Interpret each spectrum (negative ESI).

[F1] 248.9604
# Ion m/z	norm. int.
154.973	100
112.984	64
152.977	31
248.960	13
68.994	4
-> Reads as inorganic or metal-containing ion. tR 2129 s. Energy setting: 21.5.

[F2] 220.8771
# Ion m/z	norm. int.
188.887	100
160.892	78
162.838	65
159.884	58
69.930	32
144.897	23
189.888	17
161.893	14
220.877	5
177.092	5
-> Reads as inorganic or metal-containing ion. tR 2129 s. Energy setting: 21.5.

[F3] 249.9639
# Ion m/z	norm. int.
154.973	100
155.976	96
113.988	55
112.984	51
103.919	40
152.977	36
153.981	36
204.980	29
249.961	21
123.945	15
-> Reads as inorganic or metal-containing ion. The spectrum may be mixed. tR 2129 s. Energy setting: 21.5.

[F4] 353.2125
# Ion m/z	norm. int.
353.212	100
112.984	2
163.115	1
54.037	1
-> Tentative composition C23H29O3-. This scan alone may not settle the call. tR 2129 s. Energy setting: 21.5.

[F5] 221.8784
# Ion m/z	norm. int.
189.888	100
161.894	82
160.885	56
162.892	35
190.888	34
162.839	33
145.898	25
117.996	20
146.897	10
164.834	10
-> Reads as inorganic or metal-containing ion. tR 2129 s. Energy setting: 21.5.

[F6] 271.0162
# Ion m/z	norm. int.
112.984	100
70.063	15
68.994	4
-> Reads as inorganic or metal-containing ion. This scan alone may not settle the call. tR 2130 s. Energy setting: 21.5.

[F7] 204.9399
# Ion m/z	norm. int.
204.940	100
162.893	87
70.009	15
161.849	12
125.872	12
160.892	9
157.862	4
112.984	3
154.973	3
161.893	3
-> Reads as inorganic or metal-containing ion. tR 2131 s. Energy setting: 21.5.

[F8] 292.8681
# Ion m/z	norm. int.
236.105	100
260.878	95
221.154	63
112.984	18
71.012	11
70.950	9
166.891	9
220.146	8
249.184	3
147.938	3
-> Reads as inorganic or metal-containing ion. This scan alone may not settle the call. The spectrum may be mixed. tR 2131 s. Energy setting: 21.5.

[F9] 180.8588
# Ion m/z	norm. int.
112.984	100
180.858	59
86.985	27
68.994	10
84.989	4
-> Reads as inorganic or metal-containing ion. The spectrum may be mixed. tR 2131 s. Energy setting: 21.5.

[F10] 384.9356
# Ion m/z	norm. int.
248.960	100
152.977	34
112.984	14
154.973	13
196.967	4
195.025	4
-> Reads as inorganic or metal-containing ion. tR 2132 s. Energy setting: 21.5.

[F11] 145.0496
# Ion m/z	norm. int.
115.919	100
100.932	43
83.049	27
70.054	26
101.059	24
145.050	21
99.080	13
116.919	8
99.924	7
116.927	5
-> Reads as inorganic or metal-containing ion. This scan alone may not settle the call. The spectrum may be mixed. tR 2132 s. Energy setting: 21.5.

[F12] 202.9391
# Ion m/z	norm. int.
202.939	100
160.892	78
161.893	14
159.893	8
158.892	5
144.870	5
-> Reads as inorganic or metal-containing ion. tR 2133 s. Energy setting: 21.5.

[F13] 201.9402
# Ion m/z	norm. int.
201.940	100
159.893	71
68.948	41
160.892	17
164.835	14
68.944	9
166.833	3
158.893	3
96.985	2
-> Reads as inorganic or metal-containing ion. tR 2133 s. Energy setting: 21.5.

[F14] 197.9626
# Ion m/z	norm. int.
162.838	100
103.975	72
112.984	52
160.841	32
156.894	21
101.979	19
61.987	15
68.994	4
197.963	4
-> Reads as inorganic or metal-containing ion. The spectrum may be mixed. tR 2134 s. Energy setting: 21.5.

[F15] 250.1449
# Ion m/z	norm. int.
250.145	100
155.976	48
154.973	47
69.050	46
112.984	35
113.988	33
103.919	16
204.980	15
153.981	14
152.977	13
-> Reads as inorganic or metal-containing ion. The spectrum may be mixed. tR 2134 s. Energy setting: 21.5.

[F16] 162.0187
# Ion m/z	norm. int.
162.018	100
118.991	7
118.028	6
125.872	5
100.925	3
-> Reads as inorganic or metal-containing ion. This scan alone may not settle the call. The spectrum may be mixed. tR 2135 s. Energy setting: 21.5.

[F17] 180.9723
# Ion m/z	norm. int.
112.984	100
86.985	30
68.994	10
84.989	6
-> Reads as inorganic or metal-containing ion. tR 2135 s. Energy setting: 21.5.

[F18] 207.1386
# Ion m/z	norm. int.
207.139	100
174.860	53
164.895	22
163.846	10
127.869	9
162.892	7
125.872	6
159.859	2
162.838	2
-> Reads as inorganic or metal-containing ion. The spectrum may be mixed. tR 2136 s. Energy setting: 21.5.

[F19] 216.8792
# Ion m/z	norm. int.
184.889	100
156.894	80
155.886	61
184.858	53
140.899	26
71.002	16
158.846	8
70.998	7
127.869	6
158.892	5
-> Reads as inorganic or metal-containing ion. tR 2136 s. Energy setting: 21.5.

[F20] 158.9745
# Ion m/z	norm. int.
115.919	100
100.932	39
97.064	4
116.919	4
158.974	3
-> Reads as inorganic or metal-containing ion. tR 2137 s. Energy setting: 21.5.

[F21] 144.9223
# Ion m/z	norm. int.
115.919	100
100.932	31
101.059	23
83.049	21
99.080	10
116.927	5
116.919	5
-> Reads as inorganic or metal-containing ion. tR 2137 s. Energy setting: 21.5.

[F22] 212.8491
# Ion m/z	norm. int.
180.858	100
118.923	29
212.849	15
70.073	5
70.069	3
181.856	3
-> Reads as inorganic or metal-containing ion. tR 2137 s. Energy setting: 21.5.

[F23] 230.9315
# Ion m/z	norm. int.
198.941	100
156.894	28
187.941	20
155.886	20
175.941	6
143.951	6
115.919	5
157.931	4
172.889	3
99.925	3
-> Reads as inorganic or metal-containing ion. tR 2137 s. Energy setting: 21.5.

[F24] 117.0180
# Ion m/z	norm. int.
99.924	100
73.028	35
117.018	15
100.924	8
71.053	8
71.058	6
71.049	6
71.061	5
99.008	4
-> Reads as inorganic or metal-containing ion. The spectrum may be mixed. tR 2138 s. Energy setting: 21.5.

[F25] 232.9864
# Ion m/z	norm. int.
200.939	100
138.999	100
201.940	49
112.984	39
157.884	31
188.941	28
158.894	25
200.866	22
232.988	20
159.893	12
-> Reads as inorganic or metal-containing ion. The spectrum may be mixed. tR 2139 s. Energy setting: 21.5.

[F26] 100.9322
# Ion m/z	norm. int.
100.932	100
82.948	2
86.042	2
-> Reads as inorganic or metal-containing ion. This scan alone may not settle the call. tR 2140 s. Energy setting: 21.5.

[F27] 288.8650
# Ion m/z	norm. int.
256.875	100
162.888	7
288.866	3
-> Reads as inorganic or metal-containing ion. This scan alone may not settle the call. tR 2141 s. Energy setting: 21.5.

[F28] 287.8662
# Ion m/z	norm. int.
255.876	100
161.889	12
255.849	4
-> Reads as inorganic or metal-containing ion. This scan alone may not settle the call. tR 2141 s. Energy setting: 21.5.

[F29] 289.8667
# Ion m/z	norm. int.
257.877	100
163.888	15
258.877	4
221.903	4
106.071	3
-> Reads as inorganic or metal-containing ion. This scan alone may not settle the call. tR 2141 s. Energy setting: 21.5.

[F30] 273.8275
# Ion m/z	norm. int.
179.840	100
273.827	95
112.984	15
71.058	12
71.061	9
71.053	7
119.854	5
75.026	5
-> Reads as inorganic or metal-containing ion. tR 2141 s. Energy setting: 21.5.

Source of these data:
Organism: Solanum lycopersicum
Acquired on: Thermo Q Exactive Plus Orbitrap
Method: C30 reversed phase, negative mode
Treatment: control (no waterlogging)
Strain: Moneymaker
Material: roots
Extract: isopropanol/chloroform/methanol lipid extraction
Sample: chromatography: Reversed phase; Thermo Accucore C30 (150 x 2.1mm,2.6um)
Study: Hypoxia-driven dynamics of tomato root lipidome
